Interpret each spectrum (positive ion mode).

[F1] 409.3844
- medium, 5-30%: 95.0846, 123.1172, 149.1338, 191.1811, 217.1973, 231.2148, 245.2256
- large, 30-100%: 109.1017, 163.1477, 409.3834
Tentative composition C30H49+. Eluted at 8.4 min.

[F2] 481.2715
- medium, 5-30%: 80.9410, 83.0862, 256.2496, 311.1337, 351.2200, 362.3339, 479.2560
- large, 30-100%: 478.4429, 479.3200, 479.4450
Fragments with one fitting formula: 83.0862 C6H11+. Eluted at 10.3 min.

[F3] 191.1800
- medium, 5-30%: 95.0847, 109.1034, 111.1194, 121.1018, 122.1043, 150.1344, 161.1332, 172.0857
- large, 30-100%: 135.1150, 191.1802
Tentative composition C14H23+. This scan alone may not settle the call. Eluted at 8.4 min.

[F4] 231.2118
- small, 0-5%: 79.0554 [C6H7+ loss of C11H20], 93.0706 [C7H9+ loss of C10H18], 161.1336 [C12H17+ loss of C5H10]
- medium, 5-30%: 109.1013 [C8H13+ loss of C9H14], 121.1039, 135.1160, 137.1351, 149.1335 [C11H17+ loss of C6H10], 175.1488 [C13H19+ loss of C4H8]
- large, 30-100%: 231.2114 [precursor]
Ion formula C17H27+; adduct and structure open. This scan alone may not settle the call. (p = 0.92). Eluted at 9.7 min.

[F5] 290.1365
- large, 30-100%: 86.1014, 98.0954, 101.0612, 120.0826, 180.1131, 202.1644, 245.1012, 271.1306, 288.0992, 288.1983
No confident match or formula. Eluted at 2.0 min.

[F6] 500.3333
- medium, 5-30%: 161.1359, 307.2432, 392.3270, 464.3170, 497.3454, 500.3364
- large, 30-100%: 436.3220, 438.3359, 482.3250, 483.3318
Neutral losses: H2O to 482.3250. Eluted at 6.8 min.

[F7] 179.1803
- medium, 5-30%: 81.0718, 83.0862 [C6H11+ loss of C7H12], 95.0175, 96.0900, 97.1024 [C7H13+ loss of C6H10], 121.1014 [C9H13+ loss of C4H10]
- large, 30-100%: 95.0854 [C7H11+ loss of C6H12], 109.1027, 123.1167 [C9H15+ loss of C4H8], 179.1808 [precursor]
Ion formula C13H23+; adduct and structure open. This scan alone may not settle the call. (p = 0.98). Eluted at 9.7 min.

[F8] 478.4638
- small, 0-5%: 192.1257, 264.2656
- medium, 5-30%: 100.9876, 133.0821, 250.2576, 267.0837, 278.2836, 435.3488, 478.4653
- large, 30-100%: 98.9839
Tentative composition C31H60NO2+. Another ion of the same compound would help confirm this. Much of the strong signal is not assigned to this ion. Eluted at 9.0 min.

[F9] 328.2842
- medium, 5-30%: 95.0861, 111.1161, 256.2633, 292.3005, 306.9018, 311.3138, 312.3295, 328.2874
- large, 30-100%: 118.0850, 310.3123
Tentative composition C19H38NO3+. This scan alone may not settle the call. Much of the strong signal is not assigned to this ion. Eluted at 6.7 min.

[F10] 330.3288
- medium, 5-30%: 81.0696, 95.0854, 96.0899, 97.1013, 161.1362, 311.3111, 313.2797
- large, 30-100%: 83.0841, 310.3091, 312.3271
Fragments with one fitting formula: 97.1013 C7H13+, 95.0854 C7H11+, 81.0696 C6H9+. Eluted at 7.1 min.

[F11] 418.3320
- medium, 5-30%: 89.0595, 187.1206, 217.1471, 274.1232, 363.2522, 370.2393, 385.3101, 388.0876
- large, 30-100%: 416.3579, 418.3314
Tentative composition C26H44NO3+. Eluted at 4.7 min.

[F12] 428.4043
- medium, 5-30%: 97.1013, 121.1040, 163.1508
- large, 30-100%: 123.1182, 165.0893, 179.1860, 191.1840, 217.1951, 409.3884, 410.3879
Fragments with one fitting formula: 97.1013 C7H13+. Eluted at 8.5 min.

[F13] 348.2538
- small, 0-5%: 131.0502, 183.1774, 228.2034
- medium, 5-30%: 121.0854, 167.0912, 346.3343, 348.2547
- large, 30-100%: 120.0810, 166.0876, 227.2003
Fragments with one fitting formula: 166.0876 C9H12NO2+, 120.0810 C8H10N+. Eluted at 6.4 min.

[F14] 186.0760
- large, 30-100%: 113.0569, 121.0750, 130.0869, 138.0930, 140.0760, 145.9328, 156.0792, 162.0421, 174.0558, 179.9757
Tentative composition C8H12NO4+. Another ion of the same compound would help confirm this. Much of the strong signal is not assigned to this ion. Eluted at 0.6 min.

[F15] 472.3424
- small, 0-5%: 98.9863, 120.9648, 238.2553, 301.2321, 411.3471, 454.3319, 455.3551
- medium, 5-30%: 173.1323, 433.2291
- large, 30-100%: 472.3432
Neutral losses: H2O to 454.3319. Eluted at 5.8 min.

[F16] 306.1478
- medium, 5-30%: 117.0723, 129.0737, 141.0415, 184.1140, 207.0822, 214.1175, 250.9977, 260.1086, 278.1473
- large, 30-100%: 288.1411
Unknown. Eluted at 4.1 min.

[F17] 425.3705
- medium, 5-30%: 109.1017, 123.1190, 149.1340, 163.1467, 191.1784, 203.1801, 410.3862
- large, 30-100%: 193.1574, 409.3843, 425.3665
Fragments with one fitting formula: 109.1017 C8H13+. Eluted at 8.6 min.

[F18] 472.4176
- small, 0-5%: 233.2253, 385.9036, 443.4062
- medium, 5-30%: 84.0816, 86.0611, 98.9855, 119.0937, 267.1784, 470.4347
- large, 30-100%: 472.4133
Fragments with one fitting formula: 86.0611 C4H8NO+, 84.0816 C5H10N+. Eluted at 9.1 min.

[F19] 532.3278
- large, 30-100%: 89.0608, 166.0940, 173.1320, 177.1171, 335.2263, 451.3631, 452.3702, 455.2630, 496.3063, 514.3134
Tentative composition C30H46NO7+. Eluted at 5.9 min.

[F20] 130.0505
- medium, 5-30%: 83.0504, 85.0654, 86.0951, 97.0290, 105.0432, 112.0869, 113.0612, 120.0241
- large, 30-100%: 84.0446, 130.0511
Tentative composition C5H8NO3+. Possibly formed in the source. Eluted at 0.6 min.

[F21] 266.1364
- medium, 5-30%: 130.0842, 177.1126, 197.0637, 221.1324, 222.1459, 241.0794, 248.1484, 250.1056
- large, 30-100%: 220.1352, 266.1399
Neutral losses: CO2 to 222.1459. Eluted at 2.4 min.

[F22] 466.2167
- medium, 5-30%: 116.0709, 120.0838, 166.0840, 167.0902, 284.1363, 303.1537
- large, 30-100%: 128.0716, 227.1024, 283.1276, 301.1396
Fragments with one fitting formula: 128.0716 C6H10NO2+, 116.0709 C5H10NO2+. Eluted at 0.9 min.

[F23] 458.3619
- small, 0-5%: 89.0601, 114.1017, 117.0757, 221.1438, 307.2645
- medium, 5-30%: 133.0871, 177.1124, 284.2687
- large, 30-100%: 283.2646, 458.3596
Fragments with one fitting formula: 133.0871 C6H13O3+, 89.0601 C4H9O2+. Formula candidates: C29H48NO3+ (37% of fragment height). Eluted at 7.4 min.

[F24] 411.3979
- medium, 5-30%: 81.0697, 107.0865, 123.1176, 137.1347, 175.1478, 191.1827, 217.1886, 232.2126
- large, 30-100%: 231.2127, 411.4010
Tentative composition C30H51+. Eluted at 9.5 min.

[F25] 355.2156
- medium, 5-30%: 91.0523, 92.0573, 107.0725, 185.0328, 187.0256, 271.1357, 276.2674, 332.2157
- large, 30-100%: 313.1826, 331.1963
Unknown. Eluted at 5.4 min.

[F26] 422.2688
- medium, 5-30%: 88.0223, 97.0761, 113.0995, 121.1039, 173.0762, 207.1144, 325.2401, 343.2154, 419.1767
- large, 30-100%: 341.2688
Fragments with one fitting formula: 97.0761 C5H9N2+. Formula candidates: C19H40N3O5S+ (59% of fragment height). Eluted at 5.6 min.

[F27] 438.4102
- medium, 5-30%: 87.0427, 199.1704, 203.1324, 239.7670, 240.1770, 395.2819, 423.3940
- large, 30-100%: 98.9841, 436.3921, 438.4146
Not annotated. Eluted at 10.1 min.

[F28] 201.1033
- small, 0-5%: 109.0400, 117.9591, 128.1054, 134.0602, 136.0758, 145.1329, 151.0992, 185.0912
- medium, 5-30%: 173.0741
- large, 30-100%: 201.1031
Fragments with one fitting formula: 109.0400 C5H5N2O+. Eluted at 2.1 min.

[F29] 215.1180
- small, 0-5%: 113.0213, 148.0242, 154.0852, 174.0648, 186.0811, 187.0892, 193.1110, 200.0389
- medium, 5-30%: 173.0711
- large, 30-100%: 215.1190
Tentative composition C13H15N2O+. Eluted at 2.4 min.

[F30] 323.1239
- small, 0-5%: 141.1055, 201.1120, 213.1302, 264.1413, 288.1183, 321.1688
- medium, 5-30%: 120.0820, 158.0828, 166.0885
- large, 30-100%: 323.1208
Fragments with one fitting formula: 120.0820 C8H10N+. Eluted at 0.9 min.

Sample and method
Organism or sample type: Homo sapiens
Acquired on: maXis
Study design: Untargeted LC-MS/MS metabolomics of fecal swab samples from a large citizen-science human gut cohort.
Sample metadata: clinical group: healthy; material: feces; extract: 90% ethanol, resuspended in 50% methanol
Project: AmericanGut3K dataset
Keywords: Fecal
